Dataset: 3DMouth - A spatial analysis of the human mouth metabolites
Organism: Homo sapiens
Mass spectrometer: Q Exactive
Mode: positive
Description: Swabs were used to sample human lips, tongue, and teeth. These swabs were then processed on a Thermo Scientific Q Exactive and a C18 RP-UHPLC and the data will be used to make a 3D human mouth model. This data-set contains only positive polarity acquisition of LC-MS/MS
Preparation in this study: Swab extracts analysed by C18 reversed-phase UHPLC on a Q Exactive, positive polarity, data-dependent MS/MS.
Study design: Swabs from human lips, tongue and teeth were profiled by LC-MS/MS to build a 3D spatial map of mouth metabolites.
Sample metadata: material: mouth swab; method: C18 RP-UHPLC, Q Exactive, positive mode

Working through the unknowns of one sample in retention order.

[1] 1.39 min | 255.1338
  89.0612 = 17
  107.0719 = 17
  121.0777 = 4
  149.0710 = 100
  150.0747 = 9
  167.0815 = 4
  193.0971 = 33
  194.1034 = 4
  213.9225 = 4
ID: Tentative composition C12H19N2O4+. This spectrum alone may not be enough to confirm it.
Candidates for C12H18N2O4 [M+H]+, with the chance of each: Cc1ccc(NC(=O)OCCOCCO)cc1N: 11% | Cc1ccc(N)cc1NC(=O)OCCOCCO: 8% | something else: 81%
Assigned peaks: m/z 149.0710 C8H9N2O+ | m/z 167.0815 C8H11N2O2+ (C4H8O2 lost) | m/z 193.0971 C10H13N2O2+ (C2H6O2 lost)

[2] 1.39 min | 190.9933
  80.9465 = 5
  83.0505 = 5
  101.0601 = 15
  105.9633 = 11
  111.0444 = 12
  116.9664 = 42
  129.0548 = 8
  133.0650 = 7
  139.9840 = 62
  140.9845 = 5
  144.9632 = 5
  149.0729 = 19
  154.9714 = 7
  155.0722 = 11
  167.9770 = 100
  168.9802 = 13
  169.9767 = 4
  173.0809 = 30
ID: Reads as inorganic or metal-containing ion.

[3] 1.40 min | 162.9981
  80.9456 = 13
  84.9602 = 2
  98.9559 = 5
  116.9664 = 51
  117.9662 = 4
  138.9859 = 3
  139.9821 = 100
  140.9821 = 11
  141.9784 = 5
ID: Reads as inorganic or metal-containing ion.

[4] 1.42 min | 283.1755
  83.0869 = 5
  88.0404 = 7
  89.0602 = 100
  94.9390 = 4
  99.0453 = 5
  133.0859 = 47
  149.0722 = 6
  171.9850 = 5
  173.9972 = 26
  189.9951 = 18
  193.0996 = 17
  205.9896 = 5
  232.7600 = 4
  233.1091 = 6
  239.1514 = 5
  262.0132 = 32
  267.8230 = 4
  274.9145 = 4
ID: Tentatively Hexaethylene glycol, OCCOCCOCCOCCOCCOCCO (C12H26O7, [M+H]+). Likely class: Organooxygen compounds.
Candidates for C12H26O7 [M+H]+, with the chance of each: Hexaethylene glycol, OCCOCCOCCOCCOCCOCCO: 67% | something else: 33%
Assigned peaks: m/z 89.0602 C4H9O2+ | m/z 99.0453 C5H7O2+

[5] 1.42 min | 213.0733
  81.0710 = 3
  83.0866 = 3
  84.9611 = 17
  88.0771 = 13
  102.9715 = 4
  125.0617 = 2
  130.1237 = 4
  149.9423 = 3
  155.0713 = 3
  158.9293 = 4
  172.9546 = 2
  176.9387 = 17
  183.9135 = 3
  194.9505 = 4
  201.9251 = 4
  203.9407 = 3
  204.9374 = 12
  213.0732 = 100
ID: Tentative composition C8H14NaO5+. This scan alone may not settle the call.

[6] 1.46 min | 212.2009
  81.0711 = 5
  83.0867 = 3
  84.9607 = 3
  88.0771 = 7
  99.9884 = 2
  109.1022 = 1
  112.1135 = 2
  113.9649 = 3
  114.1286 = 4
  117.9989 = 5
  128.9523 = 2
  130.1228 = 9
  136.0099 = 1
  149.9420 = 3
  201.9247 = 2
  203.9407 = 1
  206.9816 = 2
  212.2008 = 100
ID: The ion is C13H26NO+. This scan alone may not settle the call.

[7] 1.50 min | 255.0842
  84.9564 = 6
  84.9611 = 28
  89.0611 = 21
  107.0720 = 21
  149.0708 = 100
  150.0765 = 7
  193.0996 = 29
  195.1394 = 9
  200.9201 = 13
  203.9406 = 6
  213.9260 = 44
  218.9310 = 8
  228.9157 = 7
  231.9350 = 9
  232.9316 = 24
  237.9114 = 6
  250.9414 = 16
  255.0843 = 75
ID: Tentative composition C10H16NaO6+. This ion alone may not settle the call. Some main peaks are unassigned, so the spectrum may be mixed.

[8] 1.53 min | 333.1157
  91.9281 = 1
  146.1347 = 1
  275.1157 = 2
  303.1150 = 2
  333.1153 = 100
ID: Tentative composition C12H22NaO9+. This scan alone may not settle the call.

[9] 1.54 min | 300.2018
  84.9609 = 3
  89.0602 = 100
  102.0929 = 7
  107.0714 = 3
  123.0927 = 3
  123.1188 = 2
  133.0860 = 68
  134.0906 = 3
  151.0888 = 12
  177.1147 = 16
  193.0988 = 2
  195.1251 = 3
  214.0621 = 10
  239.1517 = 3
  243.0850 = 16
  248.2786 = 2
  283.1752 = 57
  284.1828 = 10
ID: Likely Hexaethylene glycol, OCCOCCOCCOCCOCCOCCO (C12H26O7, [M+NH4]+). This scan alone may not settle the call.
Candidates for C12H26O7 [M+NH4]+, with the chance of each: Hexaethylene glycol, OCCOCCOCCOCCOCCOCCO: 74% | something else: 26%
Assigned peaks: m/z 89.0602 C4H9O2+ (*CCOCCO) | m/z 283.1752 C12H27O7+ (NH3 lost)

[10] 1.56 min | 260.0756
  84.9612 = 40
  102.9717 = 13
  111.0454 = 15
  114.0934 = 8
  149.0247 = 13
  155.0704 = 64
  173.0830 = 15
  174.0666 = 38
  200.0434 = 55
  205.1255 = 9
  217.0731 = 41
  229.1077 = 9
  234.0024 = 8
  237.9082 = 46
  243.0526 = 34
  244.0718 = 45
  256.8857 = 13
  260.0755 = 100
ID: The ion is C9H11N5NaO3+. This ion alone may not settle the call.

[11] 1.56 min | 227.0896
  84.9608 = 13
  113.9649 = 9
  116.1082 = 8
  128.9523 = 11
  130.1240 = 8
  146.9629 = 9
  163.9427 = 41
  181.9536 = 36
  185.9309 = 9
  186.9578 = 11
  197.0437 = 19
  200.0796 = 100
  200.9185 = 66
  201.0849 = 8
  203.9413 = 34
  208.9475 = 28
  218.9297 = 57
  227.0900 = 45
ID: Reads as inorganic or metal-containing ion. This scan alone may not settle the call.

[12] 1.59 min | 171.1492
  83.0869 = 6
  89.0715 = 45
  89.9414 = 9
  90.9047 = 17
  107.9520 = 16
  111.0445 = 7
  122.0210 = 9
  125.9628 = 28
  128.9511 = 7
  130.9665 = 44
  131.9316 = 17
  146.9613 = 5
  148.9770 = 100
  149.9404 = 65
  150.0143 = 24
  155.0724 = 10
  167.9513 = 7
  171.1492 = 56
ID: Tentative composition C9H19N2O+. This spectrum alone may not be enough to confirm it. Some main peaks are unassigned, so the spectrum may be mixed.

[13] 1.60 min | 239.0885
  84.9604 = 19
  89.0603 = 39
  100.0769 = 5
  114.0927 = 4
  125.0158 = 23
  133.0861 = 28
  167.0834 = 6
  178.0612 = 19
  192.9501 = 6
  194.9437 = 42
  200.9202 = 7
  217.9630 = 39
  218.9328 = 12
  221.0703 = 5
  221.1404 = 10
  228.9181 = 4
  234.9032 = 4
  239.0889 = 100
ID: Tentative composition C10H16NaO5+. This ion alone may not settle the call.

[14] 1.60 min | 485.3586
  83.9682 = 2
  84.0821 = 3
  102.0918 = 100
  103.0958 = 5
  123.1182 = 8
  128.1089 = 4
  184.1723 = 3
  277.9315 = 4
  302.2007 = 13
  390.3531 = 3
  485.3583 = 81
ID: C26H49N2O6+; most likely C26H48N2O6 as [M+H]+. No structure assigned. This scan alone may not settle the call.
Candidates for C26H48N2O6 [M+H]+, with the chance of each: CC1(C)CC(OC(=O)CCC(=O)OC2CC(C)(C)N(CCO)C(C)(C)C2)CC(C)(C)N1CCO: 40% | CC(O)N1C(C)(C)CC(OC(=O)CCC(=O)OC2CC(C)(C)N(C(C)O)C(C)(C)C2)CC1(C)C: 15% | CCON1C(C)(C)CC(OC(=O)CCC(=O)OC2CC(C)(C)N(OCC)C(C)(C)C2)CC1(C)C: 12% | CC1(C)CC(C(CC(=O)O)(C(=O)O)C2CC(C)(C)N(CCO)C(C)(C)C2)CC(C)(C)N1CCO: 4% | something else: 29%
Assigned peaks: m/z 102.0918 C5H12NO+ | m/z 123.1182 C9H15+ | m/z 485.3583 C26H49N2O6+ (precursor)

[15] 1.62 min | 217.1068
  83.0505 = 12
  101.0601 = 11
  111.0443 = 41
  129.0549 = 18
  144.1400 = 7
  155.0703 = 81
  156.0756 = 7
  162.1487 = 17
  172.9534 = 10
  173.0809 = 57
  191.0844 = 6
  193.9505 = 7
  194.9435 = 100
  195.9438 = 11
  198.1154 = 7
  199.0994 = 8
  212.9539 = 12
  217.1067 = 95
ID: The ion is C10H17O5+. This scan alone may not settle the call.
Assigned peaks: m/z 101.0601 C5H9O2+ | m/z 111.0443 C6H7O2+ | m/z 129.0549 C6H9O3+ (C4H8O2 lost) | m/z 173.0809 C8H13O4+ (C2H4O lost) | m/z 217.1067 C10H17O5+ (precursor)

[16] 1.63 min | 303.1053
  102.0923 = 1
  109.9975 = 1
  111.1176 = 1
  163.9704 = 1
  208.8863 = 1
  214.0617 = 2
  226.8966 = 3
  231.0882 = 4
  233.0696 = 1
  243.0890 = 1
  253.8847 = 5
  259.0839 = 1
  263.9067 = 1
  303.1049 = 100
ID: Tentative composition C11H20NaO8+. This scan alone may not settle the call.

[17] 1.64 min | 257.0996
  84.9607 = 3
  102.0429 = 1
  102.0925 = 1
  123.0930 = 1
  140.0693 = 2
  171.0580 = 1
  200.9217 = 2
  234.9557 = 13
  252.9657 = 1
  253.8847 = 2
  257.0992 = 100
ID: The ion is C10H18NaO6+. This ion alone may not settle the call.

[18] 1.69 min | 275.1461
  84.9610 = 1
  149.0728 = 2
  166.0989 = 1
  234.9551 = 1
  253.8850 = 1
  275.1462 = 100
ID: The ion is C11H24NaO6+. This ion alone may not settle the call.

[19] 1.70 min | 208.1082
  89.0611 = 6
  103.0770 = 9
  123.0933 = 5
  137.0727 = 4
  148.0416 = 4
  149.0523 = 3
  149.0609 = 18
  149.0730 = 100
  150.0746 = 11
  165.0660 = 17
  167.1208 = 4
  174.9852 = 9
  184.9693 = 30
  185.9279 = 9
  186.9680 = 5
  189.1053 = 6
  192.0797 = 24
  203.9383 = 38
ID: The ion is C10H14N3O2+. This scan alone may not settle the call. Some main peaks are unassigned, so the spectrum may be mixed.

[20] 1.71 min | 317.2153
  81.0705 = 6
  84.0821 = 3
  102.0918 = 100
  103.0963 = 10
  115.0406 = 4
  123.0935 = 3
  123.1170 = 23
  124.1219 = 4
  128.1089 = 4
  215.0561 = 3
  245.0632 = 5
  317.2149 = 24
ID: C16H30NO5+; most likely C16H29NO5 as [M+H]+. No structure assigned. What was isolated is the M+1 isotope of that ion.

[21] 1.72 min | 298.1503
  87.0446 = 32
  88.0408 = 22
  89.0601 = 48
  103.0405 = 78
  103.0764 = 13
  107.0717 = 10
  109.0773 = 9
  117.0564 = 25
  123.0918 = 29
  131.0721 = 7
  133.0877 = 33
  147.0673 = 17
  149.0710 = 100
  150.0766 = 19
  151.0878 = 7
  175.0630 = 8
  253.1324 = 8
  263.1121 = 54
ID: Tentative composition C11H24NO8+. This ion alone may not settle the call.

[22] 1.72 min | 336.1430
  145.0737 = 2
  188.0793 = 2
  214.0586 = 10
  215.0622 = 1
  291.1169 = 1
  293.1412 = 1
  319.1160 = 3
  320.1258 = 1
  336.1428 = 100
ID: C16H19N5NaO2+; most likely C16H19N5O2 as [M+Na]+. No structure assigned.
Assigned peaks: m/z 145.0737 C7H10N2Na+ | m/z 188.0793 C8H11N3NaO+ | m/z 214.0586 C9H9N3NaO2+ | m/z 336.1428 C16H19N5NaO2+ (precursor)

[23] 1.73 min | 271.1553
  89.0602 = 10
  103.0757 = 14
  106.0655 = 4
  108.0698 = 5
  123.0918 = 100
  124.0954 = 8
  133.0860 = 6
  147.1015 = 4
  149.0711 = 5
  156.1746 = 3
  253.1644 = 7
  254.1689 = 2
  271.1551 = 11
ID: C15H19N4O+; most likely C15H18N4O as [M+H]+. No structure assigned.
Candidates for C15H18N4O [M+H]+, with the chance of each: 1,3-bis(5-amino-2-methylphenyl)urea, Cc1ccc(N)cc1NC(=O)Nc1cc(N)ccc1C: 34% | 1,3-bis(3-amino-4-methylphenyl)urea, Cc1ccc(NC(=O)Nc2ccc(C)c(N)c2)cc1N: 12% | 1,3-bis(3-amino-2-methylphenyl)urea, Cc1c(N)cccc1NC(=O)Nc1cccc(N)c1C: 5% | something else: 49%
Assigned peaks: m/z 123.0918 C7H11N2+ | m/z 149.0711 C8H9N2O+ | m/z 271.1551 C15H19N4O+ (precursor)

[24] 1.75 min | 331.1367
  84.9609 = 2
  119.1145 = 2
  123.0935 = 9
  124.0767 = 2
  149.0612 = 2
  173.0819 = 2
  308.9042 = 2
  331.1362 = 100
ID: Tentative composition C13H24NaO8+. This ion alone may not settle the call.

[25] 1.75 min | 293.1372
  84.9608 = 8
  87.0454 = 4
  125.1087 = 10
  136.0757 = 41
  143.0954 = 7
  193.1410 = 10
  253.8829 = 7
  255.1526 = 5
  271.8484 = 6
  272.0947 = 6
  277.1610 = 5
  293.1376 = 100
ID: Tentative composition C15H18N4NaO+. This ion alone may not settle the call.
